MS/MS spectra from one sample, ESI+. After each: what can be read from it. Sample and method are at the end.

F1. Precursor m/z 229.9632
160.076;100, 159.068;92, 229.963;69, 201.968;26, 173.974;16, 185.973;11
Losses from the precursor: CO to 201.968, CO2 to 185.973. Formula: undetermined. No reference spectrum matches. Observed at 5.9 min.

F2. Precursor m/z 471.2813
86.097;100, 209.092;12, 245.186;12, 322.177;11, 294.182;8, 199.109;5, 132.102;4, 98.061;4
Best ion formula, uncertain: C22H39N4O7+. (p = 0.81). Observed at 5.8 min.

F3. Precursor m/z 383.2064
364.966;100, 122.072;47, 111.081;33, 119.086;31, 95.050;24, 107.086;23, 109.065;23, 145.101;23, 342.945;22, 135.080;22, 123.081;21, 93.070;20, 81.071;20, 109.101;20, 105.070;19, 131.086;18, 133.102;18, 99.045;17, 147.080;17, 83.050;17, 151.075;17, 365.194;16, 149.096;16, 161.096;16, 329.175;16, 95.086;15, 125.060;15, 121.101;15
Losses from the precursor: 3 H2O to 329.175. By mass alone: 122.072 C6H8N3+, 119.086 C9H11+, 111.081 C7H11O+, 107.086 C8H11+, 95.050 C6H7O+. Formula: undetermined. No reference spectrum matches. Observed at 5.7 min.

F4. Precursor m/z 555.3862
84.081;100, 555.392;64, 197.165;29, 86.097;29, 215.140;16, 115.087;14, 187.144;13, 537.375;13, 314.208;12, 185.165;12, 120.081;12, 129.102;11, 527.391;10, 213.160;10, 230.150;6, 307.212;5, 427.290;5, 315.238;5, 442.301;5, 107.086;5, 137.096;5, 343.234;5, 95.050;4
By mass alone: 129.102 C6H13N2O+, 120.081 C8H10N+, 115.087 C5H11N2O+, 86.097 C5H12N+, 84.081 C5H10N+. Formula: undetermined. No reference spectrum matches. Observed at 5.9 min.

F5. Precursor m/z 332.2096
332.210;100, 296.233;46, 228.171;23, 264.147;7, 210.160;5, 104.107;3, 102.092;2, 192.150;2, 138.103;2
Losses from the precursor: HCl to 296.233, C5H8 to 264.147. By mass alone: 104.107 C5H14NO+. Formula: undetermined. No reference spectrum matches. Observed at 5.7 min.

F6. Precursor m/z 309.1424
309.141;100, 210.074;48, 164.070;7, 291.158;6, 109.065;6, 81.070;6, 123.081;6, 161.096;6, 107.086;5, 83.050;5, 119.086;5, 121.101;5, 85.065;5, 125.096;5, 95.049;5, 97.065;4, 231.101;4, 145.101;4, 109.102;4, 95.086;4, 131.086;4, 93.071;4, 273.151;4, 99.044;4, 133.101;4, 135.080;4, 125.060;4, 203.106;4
By mass alone: 123.081 C8H11O+, 109.065 C7H9O+, 107.086 C8H11+, 83.050 C5H7O+, 81.070 C6H9+. Formula: undetermined. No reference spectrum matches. Observed at 5.8 min.

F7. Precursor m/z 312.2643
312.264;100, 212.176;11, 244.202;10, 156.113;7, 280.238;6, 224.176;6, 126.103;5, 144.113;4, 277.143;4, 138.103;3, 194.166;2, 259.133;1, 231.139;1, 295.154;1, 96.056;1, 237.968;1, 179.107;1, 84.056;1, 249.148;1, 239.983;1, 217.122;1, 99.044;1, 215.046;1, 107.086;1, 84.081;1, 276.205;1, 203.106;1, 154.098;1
Losses from the precursor: CH4O to 280.238, C5H8 to 244.202. By mass alone: 156.113 C7H14N3O+, 144.113 C6H14N3O+, 138.103 C7H12N3+, 126.103 C6H12N3+, 96.056 C4H6N3+. Candidate ion formulas, none certain: C17H34N3O2+, score 0.55. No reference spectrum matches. Observed at 5.9 min.

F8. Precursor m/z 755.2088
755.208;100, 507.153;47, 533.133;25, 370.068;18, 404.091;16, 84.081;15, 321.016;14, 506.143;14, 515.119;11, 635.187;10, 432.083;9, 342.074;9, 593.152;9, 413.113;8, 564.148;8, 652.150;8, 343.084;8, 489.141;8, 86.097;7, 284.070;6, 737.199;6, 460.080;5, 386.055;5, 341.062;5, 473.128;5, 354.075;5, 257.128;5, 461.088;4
Losses from the precursor: H2O to 737.199. By mass alone: 86.097 C5H12N+, 84.081 C5H10N+. Candidate ion formulas, none certain: C40H39N2O9S2+, score 0.37; C39H35N2O14+, score 0.18. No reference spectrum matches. Observed at 5.8 min.

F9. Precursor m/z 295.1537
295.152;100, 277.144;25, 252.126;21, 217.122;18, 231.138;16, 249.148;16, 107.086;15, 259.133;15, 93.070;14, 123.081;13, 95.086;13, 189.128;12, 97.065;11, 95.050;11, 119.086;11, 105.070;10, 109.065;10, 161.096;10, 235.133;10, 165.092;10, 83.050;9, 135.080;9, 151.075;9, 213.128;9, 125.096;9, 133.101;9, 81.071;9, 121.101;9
Losses from the precursor: H2O to 277.144, 2 H2O to 259.133, CH2O2 to 249.148, CH2O2 + H2O to 231.138. By mass alone: 123.081 C8H11O+, 107.086 C8H11+, 97.065 C6H9O+, 95.086 C7H11+, 93.070 C7H9+. Formula: undetermined. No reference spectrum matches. Observed at 5.8 min.

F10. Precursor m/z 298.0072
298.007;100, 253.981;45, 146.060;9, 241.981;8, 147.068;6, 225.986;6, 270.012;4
Likely formula C12H12BrNO3 ([M+H]+, ion C12H13BrNO3+). (p = 0.83). Observed at 5.7 min.

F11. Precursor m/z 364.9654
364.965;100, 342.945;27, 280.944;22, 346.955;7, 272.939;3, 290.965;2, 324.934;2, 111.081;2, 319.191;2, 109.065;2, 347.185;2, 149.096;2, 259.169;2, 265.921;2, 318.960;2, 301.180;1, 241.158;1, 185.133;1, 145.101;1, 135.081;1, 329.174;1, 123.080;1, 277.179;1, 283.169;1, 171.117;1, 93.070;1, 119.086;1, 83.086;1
Losses from the precursor: H2O to 346.955. By mass alone: 145.101 C11H13+, 135.081 C9H11O+, 111.081 C7H11O+, 109.065 C7H9O+. Formula: undetermined. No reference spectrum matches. Observed at 5.7 min.

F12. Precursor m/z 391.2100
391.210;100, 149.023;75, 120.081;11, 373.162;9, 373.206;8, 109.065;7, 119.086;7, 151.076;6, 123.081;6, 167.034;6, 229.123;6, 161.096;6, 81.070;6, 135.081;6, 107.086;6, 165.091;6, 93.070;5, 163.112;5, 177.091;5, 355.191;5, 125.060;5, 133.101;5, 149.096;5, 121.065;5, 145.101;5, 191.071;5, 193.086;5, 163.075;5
By mass alone: 123.081 C8H11O+, 120.081 C8H10N+, 119.086 C9H11+, 109.065 C7H9O+, 81.070 C6H9+. Candidate ion formulas, none certain: C22H31O6+, score 0.13. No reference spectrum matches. Observed at 5.9 min.

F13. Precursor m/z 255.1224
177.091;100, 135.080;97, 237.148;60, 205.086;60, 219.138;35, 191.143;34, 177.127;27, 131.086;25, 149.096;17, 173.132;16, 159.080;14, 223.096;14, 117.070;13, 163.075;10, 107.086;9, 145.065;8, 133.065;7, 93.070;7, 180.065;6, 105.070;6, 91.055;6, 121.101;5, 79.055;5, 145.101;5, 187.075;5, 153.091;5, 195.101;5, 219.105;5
Losses from the precursor: CH4O to 223.096. Likely formula C13H18O5 ([M+H]+, ion C13H19O5+). (p = 0.82). Observed at 5.9 min.

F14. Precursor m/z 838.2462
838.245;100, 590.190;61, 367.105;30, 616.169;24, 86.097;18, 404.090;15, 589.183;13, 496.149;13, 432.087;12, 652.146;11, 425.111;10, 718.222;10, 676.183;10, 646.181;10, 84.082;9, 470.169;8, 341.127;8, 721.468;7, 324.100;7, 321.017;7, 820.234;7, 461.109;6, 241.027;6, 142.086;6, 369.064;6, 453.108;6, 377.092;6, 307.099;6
By mass alone: 142.086 C7H12NO2+, 86.097 C5H12N+, 84.082 C5H10N+. Formula: undetermined. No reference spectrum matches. Observed at 5.9 min.

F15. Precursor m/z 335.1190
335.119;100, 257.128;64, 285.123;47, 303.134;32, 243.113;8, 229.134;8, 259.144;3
Reads as metal adduct ion. (p = 0.51). Observed at 5.9 min.

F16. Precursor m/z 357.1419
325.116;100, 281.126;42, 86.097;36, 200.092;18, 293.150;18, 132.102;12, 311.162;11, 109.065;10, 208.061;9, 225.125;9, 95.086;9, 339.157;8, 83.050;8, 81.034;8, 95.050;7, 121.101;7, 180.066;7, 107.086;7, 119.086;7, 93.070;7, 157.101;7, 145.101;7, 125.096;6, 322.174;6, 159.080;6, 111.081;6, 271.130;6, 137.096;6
Losses from the precursor: CH4O to 325.116. Best ion formula, uncertain: C17H22N2NaO5+. Another ion of the same compound would help confirm this. (p = 0.76). Observed at 5.9 min.

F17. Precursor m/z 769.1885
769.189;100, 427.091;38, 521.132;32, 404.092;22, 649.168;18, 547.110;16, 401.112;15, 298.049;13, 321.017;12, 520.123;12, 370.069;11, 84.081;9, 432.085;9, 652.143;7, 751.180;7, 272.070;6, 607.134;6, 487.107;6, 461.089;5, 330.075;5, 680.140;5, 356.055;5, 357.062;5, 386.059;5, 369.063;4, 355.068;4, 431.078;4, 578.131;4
Losses from the precursor: H2O to 751.180. By mass alone: 84.081 C5H10N+. Formula: undetermined. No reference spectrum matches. Observed at 5.9 min.

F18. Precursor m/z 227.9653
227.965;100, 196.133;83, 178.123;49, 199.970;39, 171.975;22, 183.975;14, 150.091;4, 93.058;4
Losses from the precursor: CO to 199.970, CO2 to 183.975. Formula: undetermined. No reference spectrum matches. Observed at 5.9 min.

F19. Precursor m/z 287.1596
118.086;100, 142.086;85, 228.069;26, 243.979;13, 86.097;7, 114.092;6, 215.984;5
Likely formula C13H22N2O5 ([M+H]+, ion C13H23N2O5+). Likely class: Carboxylic acids and derivatives. (p = 0.82). Observed at 5.7 min.

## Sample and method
Source given for the study: environmental samples
Acquired on: Q Exactive
Preparation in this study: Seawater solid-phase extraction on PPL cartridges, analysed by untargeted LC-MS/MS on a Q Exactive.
Material: coastal sea water DOM
Extract: PPL solid-phase extraction
Title: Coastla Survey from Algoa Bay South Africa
